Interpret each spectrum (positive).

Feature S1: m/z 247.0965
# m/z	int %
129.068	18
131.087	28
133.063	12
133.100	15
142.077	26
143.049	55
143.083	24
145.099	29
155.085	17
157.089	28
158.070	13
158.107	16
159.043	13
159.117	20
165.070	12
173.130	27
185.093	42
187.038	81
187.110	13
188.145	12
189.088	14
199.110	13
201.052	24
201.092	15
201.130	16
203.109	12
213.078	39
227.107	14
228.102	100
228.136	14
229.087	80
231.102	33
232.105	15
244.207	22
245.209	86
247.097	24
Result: Ion formula C14H15O4+; adduct and structure open. Retention time: 318 s.

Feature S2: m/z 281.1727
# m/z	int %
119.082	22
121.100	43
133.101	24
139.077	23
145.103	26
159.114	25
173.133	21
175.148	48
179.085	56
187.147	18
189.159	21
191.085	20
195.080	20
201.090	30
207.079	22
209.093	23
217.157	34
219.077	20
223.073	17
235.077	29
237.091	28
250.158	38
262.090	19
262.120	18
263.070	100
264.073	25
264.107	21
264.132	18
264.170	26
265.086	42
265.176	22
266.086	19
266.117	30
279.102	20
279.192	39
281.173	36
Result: Mass differences fit CH2O2 + H2O to 217.157. Small ions: 133.101 C10H13+. Retention time: 327 s.

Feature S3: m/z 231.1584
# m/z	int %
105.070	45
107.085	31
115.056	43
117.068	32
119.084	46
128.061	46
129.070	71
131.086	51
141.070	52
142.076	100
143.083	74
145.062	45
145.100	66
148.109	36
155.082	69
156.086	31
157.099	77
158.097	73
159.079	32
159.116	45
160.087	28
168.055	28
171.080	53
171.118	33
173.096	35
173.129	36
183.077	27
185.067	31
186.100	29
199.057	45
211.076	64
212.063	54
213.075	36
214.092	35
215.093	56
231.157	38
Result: Mass differences fit C2H7N to 186.100. Retention time: 316 s.

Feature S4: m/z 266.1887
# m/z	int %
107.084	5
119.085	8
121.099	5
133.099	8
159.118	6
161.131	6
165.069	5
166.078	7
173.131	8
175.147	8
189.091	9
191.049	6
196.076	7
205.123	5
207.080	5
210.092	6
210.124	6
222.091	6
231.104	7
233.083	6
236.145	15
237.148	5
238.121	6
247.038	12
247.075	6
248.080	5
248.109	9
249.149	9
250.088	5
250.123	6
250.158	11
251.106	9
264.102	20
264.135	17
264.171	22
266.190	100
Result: Small ions: 159.118 C12H15+, 119.085 C9H11+. Retention time: 313 s.

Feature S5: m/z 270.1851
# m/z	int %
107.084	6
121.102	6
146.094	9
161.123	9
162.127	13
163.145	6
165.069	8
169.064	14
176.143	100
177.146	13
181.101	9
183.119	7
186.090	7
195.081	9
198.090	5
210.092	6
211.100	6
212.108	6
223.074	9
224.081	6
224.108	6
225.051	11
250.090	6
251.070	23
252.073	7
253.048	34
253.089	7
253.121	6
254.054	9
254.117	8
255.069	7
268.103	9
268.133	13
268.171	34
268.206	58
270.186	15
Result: Likely formula C18H23NO ([M+H]+, ion C18H24NO+). Retention time: 318 s.

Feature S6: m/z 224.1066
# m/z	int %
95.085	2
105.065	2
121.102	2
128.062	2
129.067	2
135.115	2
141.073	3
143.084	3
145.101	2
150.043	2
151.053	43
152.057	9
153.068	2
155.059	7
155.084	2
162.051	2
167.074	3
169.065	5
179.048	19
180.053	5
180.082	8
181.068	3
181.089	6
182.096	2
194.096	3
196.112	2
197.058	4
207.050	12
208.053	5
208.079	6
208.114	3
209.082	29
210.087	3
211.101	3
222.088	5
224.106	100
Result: Mass differences fit C2H7N to 179.048. Small ions: 121.102 C9H13+, 105.065 C3H9N2O2+. Retention time: 314 s.

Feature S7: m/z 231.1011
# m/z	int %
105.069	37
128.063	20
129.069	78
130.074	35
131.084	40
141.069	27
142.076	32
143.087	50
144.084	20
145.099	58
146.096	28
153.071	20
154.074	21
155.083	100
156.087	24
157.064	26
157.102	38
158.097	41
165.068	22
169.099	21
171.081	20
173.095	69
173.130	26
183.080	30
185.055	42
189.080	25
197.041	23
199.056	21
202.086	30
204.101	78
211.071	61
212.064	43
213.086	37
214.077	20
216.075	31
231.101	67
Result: Tentative composition C14H15O3+. Retention time: 315 s.

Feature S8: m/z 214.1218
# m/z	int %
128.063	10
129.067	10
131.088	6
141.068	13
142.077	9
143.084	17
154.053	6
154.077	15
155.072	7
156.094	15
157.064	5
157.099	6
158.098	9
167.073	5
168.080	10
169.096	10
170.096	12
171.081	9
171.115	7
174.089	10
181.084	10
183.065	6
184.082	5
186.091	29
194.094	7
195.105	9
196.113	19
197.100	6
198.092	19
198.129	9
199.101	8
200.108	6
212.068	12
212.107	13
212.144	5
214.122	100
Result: Tentative composition C14H16NO+. Retention time: 315 s.

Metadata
Source given for the study: food metagenome
Mass spectrometer: maXis
Preparation in this study: Standard ethanol extraction; C18 reversed-phase UHPLC on a Bruker maXis Impact, positive-mode LC-MS/MS.
This injection: extract: ethanol; material: black soil amendment; method: C18 RP-UHPLC, positive mode, maXis Impact
Data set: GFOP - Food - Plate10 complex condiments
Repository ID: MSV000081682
